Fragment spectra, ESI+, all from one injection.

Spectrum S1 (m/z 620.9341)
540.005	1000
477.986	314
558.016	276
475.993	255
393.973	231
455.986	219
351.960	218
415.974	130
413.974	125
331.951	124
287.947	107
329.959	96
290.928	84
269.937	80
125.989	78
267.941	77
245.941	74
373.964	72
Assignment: Reads as inorganic or metal-containing ion. Retention 3.7 min.

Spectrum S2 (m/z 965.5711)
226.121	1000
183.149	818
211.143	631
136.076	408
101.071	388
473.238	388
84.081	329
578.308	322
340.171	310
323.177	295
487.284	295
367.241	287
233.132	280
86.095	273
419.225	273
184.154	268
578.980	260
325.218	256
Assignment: Low-mass fragments fit 101.071 C4H9N2O+, 86.095 C5H12N+, 84.081 C5H10N+. Possible markers: 86.095 (leucine or isoleucine immonium), 84.081 (lysine or pipecolate immonium). No confident formula. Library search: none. Retention 5.2 min.

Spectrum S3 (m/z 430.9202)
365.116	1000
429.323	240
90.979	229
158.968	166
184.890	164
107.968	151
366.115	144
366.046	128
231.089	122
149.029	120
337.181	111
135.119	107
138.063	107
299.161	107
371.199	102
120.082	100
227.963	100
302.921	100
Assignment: Low-mass fragments fit 135.119 C10H15+, 120.082 C8H10N+. No confident formula. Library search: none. Retention 9.9 min.

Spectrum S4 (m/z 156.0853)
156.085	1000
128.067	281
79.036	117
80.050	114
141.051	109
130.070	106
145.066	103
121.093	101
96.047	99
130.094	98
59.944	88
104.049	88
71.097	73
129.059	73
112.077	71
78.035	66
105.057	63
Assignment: Tentative composition C8H14NS+. This scan alone may not settle the call. Retention 11.1 min.

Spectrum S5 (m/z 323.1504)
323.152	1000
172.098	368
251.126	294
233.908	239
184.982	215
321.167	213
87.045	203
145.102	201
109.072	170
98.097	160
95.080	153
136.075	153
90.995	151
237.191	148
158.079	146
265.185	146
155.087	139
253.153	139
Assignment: Low-mass fragments fit 155.087 C12H11+, 145.102 C11H13+, 98.097 C6H12N+, 87.045 C4H7O2+. No confident formula. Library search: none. Retention 12.7 min.

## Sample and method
MS platform: maXis
Study design: Untargeted LC-MS metabolomics of human breast milk samples to detect maternal drugs and dietary compounds in milk. The runs are milk samples from mothers plus blanks; there is no experimental group design.
Run type: blank
Method: RPLC positive mode, maXis impact HD
Study: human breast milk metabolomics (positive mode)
Keywords: breast milk, prenatal, drugs
Repository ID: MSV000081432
